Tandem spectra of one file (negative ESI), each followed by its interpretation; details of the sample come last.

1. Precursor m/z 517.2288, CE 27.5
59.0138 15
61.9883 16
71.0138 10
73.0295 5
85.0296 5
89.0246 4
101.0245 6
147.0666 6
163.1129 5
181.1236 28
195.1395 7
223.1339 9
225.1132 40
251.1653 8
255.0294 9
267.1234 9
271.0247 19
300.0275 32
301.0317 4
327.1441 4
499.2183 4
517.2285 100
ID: Best ion formula, uncertain: C24H37O12-. (p = 0.82).
Peak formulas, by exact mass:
517.2285 C24H37O12- precursor
499.2183 C24H35O11- loss of H2O
327.1441 C16H23O7- loss of C8H14O5
267.1234 C14H19O5-
251.1653 C15H23O3-
225.1132 C12H17O4-
223.1339 C13H19O3-
195.1395 C12H19O2-
181.1236 C11H17O2-
163.1129 C11H15O-
147.0666 C6H11O4-
101.0245 C4H5O3-
89.0246 C3H5O3-
85.0296 C4H5O2-
73.0295 C3H5O2-
71.0138 C3H3O2-
59.0138 C2H3O2-

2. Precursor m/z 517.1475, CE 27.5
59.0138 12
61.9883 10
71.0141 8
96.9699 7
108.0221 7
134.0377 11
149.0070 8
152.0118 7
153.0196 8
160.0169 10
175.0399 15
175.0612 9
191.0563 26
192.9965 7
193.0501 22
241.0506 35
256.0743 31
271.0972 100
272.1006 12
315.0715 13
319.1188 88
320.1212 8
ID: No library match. Tentative formulas, best first: C21H29N2O11S-, score 0.13. By mass alone: 71.0141 C3H3O2-, 59.0138 C2H3O2-.

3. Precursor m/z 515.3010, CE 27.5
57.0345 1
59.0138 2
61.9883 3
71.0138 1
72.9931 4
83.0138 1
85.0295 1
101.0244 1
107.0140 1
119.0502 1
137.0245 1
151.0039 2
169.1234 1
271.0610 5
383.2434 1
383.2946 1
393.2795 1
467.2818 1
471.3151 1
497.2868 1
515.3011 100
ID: Best ion formula, uncertain: C30H43O7-. (p = 0.79).
Peak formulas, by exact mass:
515.3011 C30H43O7- precursor
467.2818 C29H39O5- loss of CH4O2
393.2795 C27H37O2- loss of C3H6O5
383.2946 C26H39O2- loss of C4H4O5
383.2434 C21H35O6- loss of C9H8O
271.0610 C15H11O5-
169.1234 C10H17O2-
137.0245 C7H5O3-
119.0502 C8H7O-
101.0244 C4H5O3-
85.0295 C4H5O2-
83.0138 C4H3O2-
72.9931 C2HO3-
71.0138 C3H3O2-
59.0138 C2H3O2-
57.0345 C3H5O-
